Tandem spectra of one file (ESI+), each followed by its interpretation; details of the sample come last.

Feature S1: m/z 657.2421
269.0895:11[C13H14N2NaO3+] 297.0846:51[C14H14N2NaO4+] 340.1152:100[C17H19NNaO5+] 352.1154:2 486.1518:8[C26H25NNaO7+] 501.1763:3 516.2001:3 532.1937:8[C28H31NNaO8+] 560.1886:6 657.2409:14[precursor]
Assignment: Tentative composition C34H38N2NaO10+. Confidence 0.69.

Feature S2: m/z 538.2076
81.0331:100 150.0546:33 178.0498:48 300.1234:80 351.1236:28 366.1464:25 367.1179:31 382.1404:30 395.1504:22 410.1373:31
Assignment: Small ions: 81.0331 C5H5O+.

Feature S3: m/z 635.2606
81.0334:89[C5H5O+] 110.0236:5[C5H4NO2+] 150.0548:36[C8H8NO2+] 178.0498:100[C9H8NO3+] 300.1228:4 367.1163:3 382.1402:5 395.1487:4[C23H23O6+] 410.1366:3 413.1589:5[C23H25O7+]
Assignment: Tentative composition C34H39N2O10+. Confidence 0.52.
Ranked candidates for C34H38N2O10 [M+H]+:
  0.28 Piplartine-dimer A, COc1cc(C2C(C(=O)N3CCC=CC3=O)C(c3cc(OC)c(OC)c(OC)c3)C2C(=O)N2CCC=CC2=O)cc(OC)c1OC
  0.07 COc1cc(C2C(C(=O)N3CCC=CC3=O)C(C(=O)N3CCC=CC3=O)C2c2cc(OC)c(OC)c(OC)c2)cc(OC)c1OC
  0.65 other

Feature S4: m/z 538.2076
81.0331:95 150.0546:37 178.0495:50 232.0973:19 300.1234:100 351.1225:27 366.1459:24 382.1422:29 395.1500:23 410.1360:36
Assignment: Small ions: 81.0331 C5H5O+.

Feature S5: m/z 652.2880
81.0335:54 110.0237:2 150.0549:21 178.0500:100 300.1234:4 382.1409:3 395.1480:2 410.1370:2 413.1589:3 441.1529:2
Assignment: Small ions: 81.0335 C5H5O+. Ranked ion formulas (unconfirmed): C37H43NNaO8+ (score 0.12, explains 100%).

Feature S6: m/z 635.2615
81.0332:85[C5H5O+] 110.0235:4[C5H4NO2+] 150.0548:35[C8H8NO2+] 178.0500:100[C9H8NO3+] 300.1240:5 382.1420:5[C25H20NO3+] 395.1512:4 410.1377:3 413.1602:4 441.1546:2
Assignment: Tentative composition C34H39N2O10+. Confidence 0.52.
Ranked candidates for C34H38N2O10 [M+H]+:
  0.28 Piplartine-dimer A, COc1cc(C2C(C(=O)N3CCC=CC3=O)C(c3cc(OC)c(OC)c(OC)c3)C2C(=O)N2CCC=CC2=O)cc(OC)c1OC
  0.07 COc1cc(C2C(C(=O)N3CCC=CC3=O)C(C(=O)N3CCC=CC3=O)C2c2cc(OC)c(OC)c(OC)c2)cc(OC)c1OC
  0.65 other

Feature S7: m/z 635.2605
81.0331:96[C5H5O+] 110.0232:6[C5H4NO2+] 150.0546:38[C8H8NO2+] 178.0498:100[C9H8NO3+] 221.0799:3 300.1227:5[C17H18NO4+] 382.1415:4 395.1497:4 413.1613:4 441.1568:4
Assignment: Tentative composition C34H39N2O10+. Confidence 0.52.
Ranked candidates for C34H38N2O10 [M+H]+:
  0.28 Piplartine-dimer A, COc1cc(C2C(C(=O)N3CCC=CC3=O)C(c3cc(OC)c(OC)c(OC)c3)C2C(=O)N2CCC=CC2=O)cc(OC)c1OC
  0.07 COc1cc(C2C(C(=O)N3CCC=CC3=O)C(C(=O)N3CCC=CC3=O)C2c2cc(OC)c(OC)c(OC)c2)cc(OC)c1OC
  0.65 other

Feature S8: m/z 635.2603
81.0335:90[C5H5O+] 110.0237:5[C5H4NO2+] 150.0549:38[C8H8NO2+] 178.0500:100[C9H8NO3+] 300.1234:5[C17H18NO4+] 367.1174:3 382.1410:5 395.1490:5[C23H23O6+] 410.1363:3 413.1594:5[C23H25O7+]
Assignment: Tentative composition C34H39N2O10+. Confidence 0.52.
Ranked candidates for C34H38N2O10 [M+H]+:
  0.28 Piplartine-dimer A, COc1cc(C2C(C(=O)N3CCC=CC3=O)C(c3cc(OC)c(OC)c(OC)c3)C2C(=O)N2CCC=CC2=O)cc(OC)c1OC
  0.07 COc1cc(C2C(C(=O)N3CCC=CC3=O)C(C(=O)N3CCC=CC3=O)C2c2cc(OC)c(OC)c(OC)c2)cc(OC)c1OC
  0.65 other

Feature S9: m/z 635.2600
81.0332:89[C5H5O+] 110.0234:5[C5H4NO2+] 150.0548:36[C8H8NO2+] 178.0500:100[C9H8NO3+] 300.1242:5 382.1430:5[C25H20NO3+] 395.1509:4 410.1380:3 413.1617:4 441.1564:3
Assignment: Tentative composition C34H39N2O10+. Confidence 0.52.
Ranked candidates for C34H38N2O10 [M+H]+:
  0.28 Piplartine-dimer A, COc1cc(C2C(C(=O)N3CCC=CC3=O)C(c3cc(OC)c(OC)c(OC)c3)C2C(=O)N2CCC=CC2=O)cc(OC)c1OC
  0.07 COc1cc(C2C(C(=O)N3CCC=CC3=O)C(C(=O)N3CCC=CC3=O)C2c2cc(OC)c(OC)c(OC)c2)cc(OC)c1OC
  0.65 other

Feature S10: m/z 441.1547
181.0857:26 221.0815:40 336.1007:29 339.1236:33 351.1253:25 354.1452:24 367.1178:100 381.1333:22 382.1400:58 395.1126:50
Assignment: Losses from the precursor: C2H6O to 395.1126, C2H4O2 to 381.1333.

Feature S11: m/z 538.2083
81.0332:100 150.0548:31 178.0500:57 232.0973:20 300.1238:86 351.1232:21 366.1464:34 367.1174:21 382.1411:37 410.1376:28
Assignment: Small ions: 81.0332 C5H5O+. Ranked ion formulas (unconfirmed): C24H37NNaO9S+ (score 0.08, explains 96%).

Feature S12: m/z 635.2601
81.0331:92[C5H5O+] 110.0233:5[C5H4NO2+] 150.0546:39[C8H8NO2+] 178.0497:100[C9H8NO3+] 300.1234:4[C17H18NO4+] 367.1181:3 382.1414:6 395.1495:4 410.1368:3 413.1601:5
Assignment: Tentative composition C34H39N2O10+. Confidence 0.52.
Ranked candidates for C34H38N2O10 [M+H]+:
  0.28 Piplartine-dimer A, COc1cc(C2C(C(=O)N3CCC=CC3=O)C(c3cc(OC)c(OC)c(OC)c3)C2C(=O)N2CCC=CC2=O)cc(OC)c1OC
  0.07 COc1cc(C2C(C(=O)N3CCC=CC3=O)C(C(=O)N3CCC=CC3=O)C2c2cc(OC)c(OC)c(OC)c2)cc(OC)c1OC
  0.65 other

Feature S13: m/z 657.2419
269.0893:11[C13H14N2NaO3+] 297.0844:52[C14H14N2NaO4+] 340.1150:100[C17H19NNaO5+] 352.1147:2 486.1518:8[C26H25NNaO7+] 501.1750:3 516.1986:3 532.1934:9[C28H31NNaO8+] 560.1888:5 657.2407:14[precursor]
Assignment: Tentative composition C34H38N2NaO10+. Confidence 0.69.

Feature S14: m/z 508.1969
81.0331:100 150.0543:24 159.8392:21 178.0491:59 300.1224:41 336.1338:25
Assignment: Small ions: 150.0543 C8H8NO2+, 81.0331 C5H5O+. Ranked ion formulas (unconfirmed): C20H34N3O10S+ (score 0.33, explains 88%).

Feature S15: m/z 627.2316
120.0413:5[C5H7NNaO+] 269.0895:22[C13H14N2NaO3+] 297.0847:96[C14H14N2NaO4+] 310.1051:100[C16H17NNaO4+] 340.1155:86[C17H19NNaO5+] 456.1418:9 486.1875:5[C27H29NNaO6+] 502.1836:15 530.1799:8[C30H28NO8+] 627.2317:18[precursor]
Assignment: Tentatively COc1ccc(C2C(C(=O)N3CCC=CC3=O)C(C(=O)N3CCC=CC3=O)C2c2cc(OC)c(OC)c(OC)c2)cc1OC or a related isomer (C33H36N2O9, [M+Na]+). Confidence 0.50.
Ranked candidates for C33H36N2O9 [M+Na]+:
  0.25 COc1ccc(C2C(C(=O)N3CCC=CC3=O)C(c3cc(OC)c(OC)c(OC)c3)C2C(=O)N2CCC=CC2=O)cc1OC
  0.14 COc1ccc(C2C(C(=O)N3CCC=CC3=O)C(C(=O)N3CCC=CC3=O)C2c2cc(OC)c(OC)c(OC)c2)cc1OC
  0.61 other

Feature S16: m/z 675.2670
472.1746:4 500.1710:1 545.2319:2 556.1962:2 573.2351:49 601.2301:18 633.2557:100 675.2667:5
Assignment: Losses from the precursor: C2H2O to 633.2557. Ranked ion formulas (unconfirmed): C35H39N4O10+ (score 0.32, explains 95%).

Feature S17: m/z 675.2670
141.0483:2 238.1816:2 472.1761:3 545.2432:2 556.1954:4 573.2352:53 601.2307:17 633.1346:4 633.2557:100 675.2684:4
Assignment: Losses from the precursor: C2H2O to 633.2557.

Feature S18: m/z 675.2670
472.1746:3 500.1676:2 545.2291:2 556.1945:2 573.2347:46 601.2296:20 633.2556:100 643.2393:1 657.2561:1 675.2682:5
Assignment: Losses from the precursor: C2H2O to 633.2556. Ranked ion formulas (unconfirmed): C35H39N4O10+ (score 0.31, explains 97%).

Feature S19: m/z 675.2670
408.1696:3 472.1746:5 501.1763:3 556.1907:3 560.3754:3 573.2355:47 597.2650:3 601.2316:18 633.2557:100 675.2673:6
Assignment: Losses from the precursor: C2H2O to 633.2557.

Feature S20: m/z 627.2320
120.0418:7[C5H7NNaO+] 188.0312:41[C8H7NNaO3+] 310.0742:3 310.1049:100[C16H17NNaO4+] 340.1152:86[C17H19NNaO5+] 365.1355:6[C20H22NaO5+] 416.1407:3 433.1258:34[C23H22NaO7+] 530.1774:14[C28H29NNaO8+] 627.2294:20[precursor]
Assignment: Tentatively COc1ccc(C2C(C(=O)N3CCC=CC3=O)C(c3cc(OC)c(OC)c(OC)c3)C2C(=O)N2CCC=CC2=O)cc1OC (C33H36N2O9, [M+Na]+). Likely class: Benzene and substituted derivatives. Confidence 0.61.
Ranked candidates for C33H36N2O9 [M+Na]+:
  0.61 COc1ccc(C2C(C(=O)N3CCC=CC3=O)C(c3cc(OC)c(OC)c(OC)c3)C2C(=O)N2CCC=CC2=O)cc1OC
  0.39 other

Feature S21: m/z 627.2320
121.8888:38 135.8399:31 297.0851:63 310.1052:84[C16H17NNaO4+] 340.1156:100[C17H19NNaO5+] 383.0992:37[C21H16N2NaO4+] 475.2739:42
Assignment: C33H36N2NaO9+; most likely C33H36N2O9 as [M+Na]+. No structure assigned. A better scan would help confirm this. Confidence 0.90.
Ranked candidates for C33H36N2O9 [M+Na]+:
  0.23 COc1ccc(C2C(C(=O)N3CCC=CC3=O)C(c3cc(OC)c(OC)c(OC)c3)C2C(=O)N2CCC=CC2=O)cc1OC
  0.13 COc1ccc(C2C(C(=O)N3CCC=CC3=O)C(C(=O)N3CCC=CC3=O)C2c2cc(OC)c(OC)c(OC)c2)cc1OC
  0.64 other

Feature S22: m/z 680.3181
190.0623:2 193.0857:2 195.0650:1 221.0806:100[C12H13O4+] 399.1433:5[C22H23O7+]
Assignment: Tentative composition C36H46N3O10+. Confidence 0.64.

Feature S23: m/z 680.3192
190.0624:2 193.0858:2 206.0571:1 221.0810:100[C12H13O4+] 399.1453:5 441.1570:1
Assignment: Tentative composition C36H46N3O10+. Confidence 0.64.

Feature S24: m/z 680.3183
190.0623:2 193.0858:2 195.0652:1 206.0576:1 221.0807:100[C12H13O4+] 399.1444:5
Assignment: Tentative composition C36H46N3O10+. Confidence 0.64.

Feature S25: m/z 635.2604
190.0622:6 193.0858:5[C11H13O3+] 195.0649:16[C10H11O4+] 205.0859:5[C12H13O3+] 221.0807:100[C12H13O4+] 300.1228:5[C17H18NO4+] 371.1479:5[C21H23O6+] 399.1430:61[C22H23O7+] 413.1591:5[C23H25O7+] 441.1529:7[C24H25O8+]
Assignment: Tentative composition C34H39N2O10+. Confidence 0.74.
Ranked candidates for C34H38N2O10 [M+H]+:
  0.14 Piplartine-dimer A, COc1cc(C2C(C(=O)N3CCC=CC3=O)C(c3cc(OC)c(OC)c(OC)c3)C2C(=O)N2CCC=CC2=O)cc(OC)c1OC
  0.86 other

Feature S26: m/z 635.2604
81.0332:8[C5H5O+] 195.0650:13[C10H11O4+] 205.0862:6[C12H13O3+] 221.0809:100[C12H13O4+] 221.8614:4 300.1224:7[C17H18NO4+] 342.1365:4 399.1445:60[C25H21NO4+•] 413.1615:7 441.1537:11[C24H25O8+]
Assignment: Tentative composition C34H39N2O10+. Confidence 0.74.
Ranked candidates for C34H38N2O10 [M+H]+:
  0.14 Piplartine-dimer A, COc1cc(C2C(C(=O)N3CCC=CC3=O)C(c3cc(OC)c(OC)c(OC)c3)C2C(=O)N2CCC=CC2=O)cc(OC)c1OC
  0.86 other

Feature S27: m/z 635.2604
81.0331:73[C5H5O+] 150.0547:28[C8H8NO2+] 178.0498:100[C9H8NO3+] 195.0654:13[C10H11O4+] 221.0809:77[C12H13O4+] 382.1424:15[C25H20NO3+] 395.1492:16[C23H23O6+] 399.1450:42[C25H21NO4+•] 413.1603:18[C26H23NO4+•] 441.1550:12[C24H25O8+]
Assignment: Tentative composition C34H39N2O10+. Confidence 0.52.
Ranked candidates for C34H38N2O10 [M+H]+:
  0.28 Piplartine-dimer A, COc1cc(C2C(C(=O)N3CCC=CC3=O)C(c3cc(OC)c(OC)c(OC)c3)C2C(=O)N2CCC=CC2=O)cc(OC)c1OC
  0.07 COc1cc(C2C(C(=O)N3CCC=CC3=O)C(C(=O)N3CCC=CC3=O)C2c2cc(OC)c(OC)c(OC)c2)cc(OC)c1OC
  0.65 other

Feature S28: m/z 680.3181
190.0624:2 193.0860:2 195.0653:1 221.0809:100[C12H13O4+] 399.1438:5[C22H23O7+] 622.0539:1
Assignment: Tentative composition C36H46N3O10+. Confidence 0.64.

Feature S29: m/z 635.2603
190.0624:6 193.0859:5[C11H13O3+] 195.0652:16[C10H11O4+] 205.0859:6[C12H13O3+] 221.0809:100[C12H13O4+] 300.1234:6[C17H18NO4+] 371.1488:5[C21H23O6+] 399.1437:63[C22H23O7+] 413.1596:5[C23H25O7+] 441.1543:8[C24H25O8+]
Assignment: Tentative composition C34H39N2O10+. Confidence 0.74.
Ranked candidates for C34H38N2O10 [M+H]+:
  0.14 Piplartine-dimer A, COc1cc(C2C(C(=O)N3CCC=CC3=O)C(c3cc(OC)c(OC)c(OC)c3)C2C(=O)N2CCC=CC2=O)cc(OC)c1OC
  0.86 other

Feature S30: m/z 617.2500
190.0623:3 193.0858:2 206.0571:1 219.1014:3 221.0808:68[C12H13O4+] 300.1231:100[C17H18NO4+] 352.1169:7[C20H18NO5+] 371.1483:3 399.1435:36[C22H23O7+] 520.1954:15[C29H30NO8+]
Assignment: Tentative composition C34H37N2O9+. Confidence 0.50.

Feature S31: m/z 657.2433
120.0413:3 188.0317:20[C8H7NNaO3+] 293.7688:2 340.0687:3 340.1154:100[C17H19NNaO5+] 395.1487:5[C23H23O6+] 463.1366:26 535.5282:2 560.1887:8 657.2427:9[precursor]
Assignment: Tentative composition C34H38N2NaO10+. Likely class: Phenol ethers. Confidence 0.77.

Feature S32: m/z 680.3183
190.0623:2 193.0857:2 195.0655:1 221.0808:100[C12H13O4+] 399.1448:5
Assignment: Tentative composition C36H46N3O10+. Confidence 0.64.

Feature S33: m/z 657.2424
120.0417:3 188.0316:20[C8H7NNaO3+] 325.0919:2 340.1152:100[C17H19NNaO5+] 395.1468:3 463.1359:25[C24H24NaO8+] 560.1884:8[C29H31NNaO9+] 657.2401:10[precursor]
Assignment: Tentative composition C34H38N2NaO10+. Likely class: Phenol ethers. Confidence 0.77.

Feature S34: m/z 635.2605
81.0333:9[C5H5O+] 178.0497:8[C9H8NO3+] 190.0622:7 195.0650:16[C10H11O4+] 205.0856:6[C12H13O3+] 221.0808:100[C12H13O4+] 300.1233:6[C17H18NO4+] 399.1434:64[C22H23O7+] 413.1599:6[C23H25O7+] 441.1541:8[C24H25O8+]
Assignment: Tentative composition C34H39N2O10+. Confidence 0.74.
Ranked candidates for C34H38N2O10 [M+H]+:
  0.14 Piplartine-dimer A, COc1cc(C2C(C(=O)N3CCC=CC3=O)C(c3cc(OC)c(OC)c(OC)c3)C2C(=O)N2CCC=CC2=O)cc(OC)c1OC
  0.86 other
